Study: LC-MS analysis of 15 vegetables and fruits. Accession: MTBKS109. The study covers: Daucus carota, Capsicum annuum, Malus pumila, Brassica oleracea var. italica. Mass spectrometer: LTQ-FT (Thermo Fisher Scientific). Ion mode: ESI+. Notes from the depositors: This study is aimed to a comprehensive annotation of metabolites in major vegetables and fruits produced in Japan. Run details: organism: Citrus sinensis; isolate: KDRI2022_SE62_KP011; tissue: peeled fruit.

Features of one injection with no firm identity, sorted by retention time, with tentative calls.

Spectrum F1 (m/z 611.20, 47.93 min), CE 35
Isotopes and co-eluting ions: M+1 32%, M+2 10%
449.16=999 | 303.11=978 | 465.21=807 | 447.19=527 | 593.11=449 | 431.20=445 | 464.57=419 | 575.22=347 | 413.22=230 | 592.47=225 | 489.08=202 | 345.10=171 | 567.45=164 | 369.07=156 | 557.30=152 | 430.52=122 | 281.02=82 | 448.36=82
Best ion formula, uncertain: C28H35O15+. This spectrum alone may not be enough to confirm it.

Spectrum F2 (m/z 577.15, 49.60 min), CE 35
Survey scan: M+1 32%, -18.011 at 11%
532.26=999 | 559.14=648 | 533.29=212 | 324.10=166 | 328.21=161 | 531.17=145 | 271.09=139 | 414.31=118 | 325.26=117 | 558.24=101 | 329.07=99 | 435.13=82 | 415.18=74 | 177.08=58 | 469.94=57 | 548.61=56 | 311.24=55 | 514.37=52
Best ion formula, uncertain: C27H29O14+. This spectrum alone may not be enough to confirm it.

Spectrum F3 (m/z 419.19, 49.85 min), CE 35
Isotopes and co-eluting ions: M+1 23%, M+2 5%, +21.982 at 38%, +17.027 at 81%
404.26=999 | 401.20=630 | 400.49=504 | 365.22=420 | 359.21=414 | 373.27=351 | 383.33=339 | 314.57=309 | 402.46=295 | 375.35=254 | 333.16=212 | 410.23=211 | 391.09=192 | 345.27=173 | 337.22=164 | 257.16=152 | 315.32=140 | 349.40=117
Best ion formula, uncertain: C19H31O10+. This spectrum alone may not be enough to confirm it.

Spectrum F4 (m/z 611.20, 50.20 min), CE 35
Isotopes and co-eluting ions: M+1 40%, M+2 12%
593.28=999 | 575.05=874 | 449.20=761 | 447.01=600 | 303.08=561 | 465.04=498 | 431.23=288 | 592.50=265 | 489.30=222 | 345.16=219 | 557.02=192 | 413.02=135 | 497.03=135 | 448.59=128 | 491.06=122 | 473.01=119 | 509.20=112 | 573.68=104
Best ion formula, uncertain: C28H35O15+. This spectrum alone may not be enough to confirm it.

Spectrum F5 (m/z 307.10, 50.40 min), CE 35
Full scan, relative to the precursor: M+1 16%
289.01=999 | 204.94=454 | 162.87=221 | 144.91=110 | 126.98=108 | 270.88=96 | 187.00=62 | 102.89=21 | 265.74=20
Best ion formula, uncertain: C12H19O9+. This spectrum alone may not be enough to confirm it.

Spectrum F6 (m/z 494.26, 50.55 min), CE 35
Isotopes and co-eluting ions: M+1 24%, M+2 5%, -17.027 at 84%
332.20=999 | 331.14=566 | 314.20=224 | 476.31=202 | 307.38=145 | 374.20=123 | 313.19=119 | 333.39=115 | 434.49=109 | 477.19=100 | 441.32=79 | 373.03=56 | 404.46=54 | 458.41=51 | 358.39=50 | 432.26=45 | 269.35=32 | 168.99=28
Best ion formula, uncertain: C22H40NO11+. This spectrum alone may not be enough to confirm it.

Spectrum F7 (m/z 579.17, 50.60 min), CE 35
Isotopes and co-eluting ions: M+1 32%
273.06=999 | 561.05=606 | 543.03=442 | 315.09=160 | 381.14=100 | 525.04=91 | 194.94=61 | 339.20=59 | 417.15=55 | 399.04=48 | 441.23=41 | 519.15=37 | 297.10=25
Best ion formula, uncertain: C27H31O14+. This spectrum alone may not be enough to confirm it. (p = 0.57)

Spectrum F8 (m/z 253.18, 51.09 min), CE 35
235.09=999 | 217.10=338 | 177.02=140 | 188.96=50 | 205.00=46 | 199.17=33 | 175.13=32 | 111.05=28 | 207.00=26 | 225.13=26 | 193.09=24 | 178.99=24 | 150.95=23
Best ion formula, uncertain: C15H25O3+. This spectrum alone may not be enough to confirm it.

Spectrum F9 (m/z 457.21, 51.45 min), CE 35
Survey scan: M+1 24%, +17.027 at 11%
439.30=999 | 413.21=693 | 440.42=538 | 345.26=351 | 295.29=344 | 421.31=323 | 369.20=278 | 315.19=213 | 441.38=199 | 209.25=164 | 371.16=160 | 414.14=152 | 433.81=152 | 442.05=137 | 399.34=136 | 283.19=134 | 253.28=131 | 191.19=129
Best ion formula, uncertain: C22H33O10+. This spectrum alone may not be enough to confirm it.

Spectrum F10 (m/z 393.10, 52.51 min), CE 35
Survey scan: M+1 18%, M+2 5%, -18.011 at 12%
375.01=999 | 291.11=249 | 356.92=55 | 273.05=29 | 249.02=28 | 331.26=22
Best ion formula, uncertain: C15H21O12+. This spectrum alone may not be enough to confirm it.

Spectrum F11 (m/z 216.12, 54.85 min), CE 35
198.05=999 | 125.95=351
Best ion formula, uncertain: C10H18NO4+. This spectrum alone may not be enough to confirm it.

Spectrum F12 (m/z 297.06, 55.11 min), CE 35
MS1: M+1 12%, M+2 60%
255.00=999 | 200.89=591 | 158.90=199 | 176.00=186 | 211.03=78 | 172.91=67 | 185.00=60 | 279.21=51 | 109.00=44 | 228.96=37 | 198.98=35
Best ion formula, uncertain: C14H15Cl2N2O+. This spectrum alone may not be enough to confirm it.

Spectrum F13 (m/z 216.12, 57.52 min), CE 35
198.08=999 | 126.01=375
Best ion formula, uncertain: C10H18NO4+. This spectrum alone may not be enough to confirm it.

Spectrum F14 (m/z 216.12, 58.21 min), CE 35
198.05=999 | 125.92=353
Best ion formula, uncertain: C10H18NO4+. This spectrum alone may not be enough to confirm it.

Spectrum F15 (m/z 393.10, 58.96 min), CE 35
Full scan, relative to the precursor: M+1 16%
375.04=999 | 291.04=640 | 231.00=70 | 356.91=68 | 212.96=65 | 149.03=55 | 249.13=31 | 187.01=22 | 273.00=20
Best ion formula, uncertain: C15H21O12+. This spectrum alone may not be enough to confirm it.
